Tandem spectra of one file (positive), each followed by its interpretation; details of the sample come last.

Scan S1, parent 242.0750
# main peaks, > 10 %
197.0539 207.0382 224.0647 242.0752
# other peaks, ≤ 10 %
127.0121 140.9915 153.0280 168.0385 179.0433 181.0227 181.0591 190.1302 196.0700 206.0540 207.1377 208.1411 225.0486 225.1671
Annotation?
Neutral losses: NH3 to 225.0486, H2O to 224.0647, H2O + NH3 to 207.0382, CH3NO to 197.0539. RT = 4.0 min

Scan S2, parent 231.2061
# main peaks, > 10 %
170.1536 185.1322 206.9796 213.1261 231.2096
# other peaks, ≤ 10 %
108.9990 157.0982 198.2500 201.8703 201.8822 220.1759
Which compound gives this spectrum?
Ion formula C12H27N2O2+; adduct and structure open. This scan alone may not settle the call. RT = 4.2 min

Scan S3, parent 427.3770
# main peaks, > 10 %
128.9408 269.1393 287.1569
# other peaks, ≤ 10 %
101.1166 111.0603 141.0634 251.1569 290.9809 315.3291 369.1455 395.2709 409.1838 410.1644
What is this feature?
Ion formula C26H51O4+; adduct and structure open. This scan alone may not settle the call. Much of the strong signal is not assigned to this ion. RT = 4.0 min

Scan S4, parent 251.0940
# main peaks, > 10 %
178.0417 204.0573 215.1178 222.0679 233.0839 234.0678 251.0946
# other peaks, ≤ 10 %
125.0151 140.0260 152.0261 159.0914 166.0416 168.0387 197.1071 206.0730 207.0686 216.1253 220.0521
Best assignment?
C13H16ClN2O+; most likely C13H15ClN2O as [M+H]+. No structure assigned. Confidence 0.85. RT = 4.2 min.
Annotated peaks: 152.0261: C8H7ClN+ (C5H9NO lost) | 178.0417: C10H9ClN+ (C3H7NO lost) | 197.1071: C13H13N2+ (H3ClO lost) | 204.0573: C12H11ClN+ (CH5NO lost) | 215.1178: C13H15N2O+ (HCl lost) | 222.0679: C12H13ClNO+ (CH3N lost) | 233.0839: C13H14ClN2+ (H2O lost) | 234.0678: C13H13ClNO+ (NH3 lost) | 251.0946: C13H16ClN2O+ precursor

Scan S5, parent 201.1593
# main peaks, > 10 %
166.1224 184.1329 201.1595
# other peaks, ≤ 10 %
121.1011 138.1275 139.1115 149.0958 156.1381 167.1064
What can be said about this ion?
[M+H]+ of C10H20N2O2; a weak lead is decanediamide, NC(=O)CCCCCCCCC(N)=O or something close to it. Confidence 0.50. RT = 4.0 min.
Candidates for C10H20N2O2 [M+H]+, with the chance of each: 0.37 decanediamide, NC(=O)CCCCCCCCC(N)=O | 0.03 2-methylnonanediamide, CC(CCCCCCC(N)=O)C(N)=O | 0.60 not listed
Annotated peaks: 121.1011: C9H13+ (CH8N2O2 lost) | 139.1115: C9H15O+ (CH6N2O lost) | 156.1381: C9H18NO+ (CH3NO lost) | 166.1224: C10H16NO+ (H2O + NH3 lost) | 184.1329: C10H18NO2+ (NH3 lost) | 201.1595: C10H21N2O2+ precursor

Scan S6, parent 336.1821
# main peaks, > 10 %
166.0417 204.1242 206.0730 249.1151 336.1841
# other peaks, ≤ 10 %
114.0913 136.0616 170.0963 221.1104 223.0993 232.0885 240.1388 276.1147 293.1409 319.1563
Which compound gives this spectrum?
C18H27ClN3O+; most likely C18H26ClN3O as [M+H]+. No structure assigned. Confidence 0.86. RT = 4.3 min.
Annotated peaks: 166.0417: C9H9ClN+ | 170.0963: C12H12N+ | 206.0730: C12H13ClN+ | 223.0993: C12H16ClN2+ | 249.1151: C14H18ClN2+ (C4H9NO lost) | 336.1841: C18H27ClN3O+ precursor

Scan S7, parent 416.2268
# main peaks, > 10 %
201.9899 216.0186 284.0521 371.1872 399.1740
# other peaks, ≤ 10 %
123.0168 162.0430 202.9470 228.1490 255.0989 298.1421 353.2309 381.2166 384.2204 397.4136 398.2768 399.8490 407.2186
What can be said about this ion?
Ion formula C20H34NO8+; adduct and structure open. This scan alone may not settle the call. RT = 3.9 min

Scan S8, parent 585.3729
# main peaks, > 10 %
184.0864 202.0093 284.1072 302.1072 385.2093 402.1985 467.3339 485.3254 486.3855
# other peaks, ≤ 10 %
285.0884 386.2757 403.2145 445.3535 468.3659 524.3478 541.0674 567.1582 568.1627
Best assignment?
Ion formula probably C30H53N2O9+. This scan alone may not settle the call. RT = 4.2 min

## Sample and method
Source: Mus musculus
Acquired on: LTQ Orbitrap Velos
Strain: C57BL/6J
Treatment: wild-type West Nile virus
Time: 1 days
Extract: MPLEx chloroform/methanol, lipid phase
Method: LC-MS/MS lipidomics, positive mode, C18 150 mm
Material: brain cortex
Data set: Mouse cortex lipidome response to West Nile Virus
Keywords: omics, lipidomics, WNV
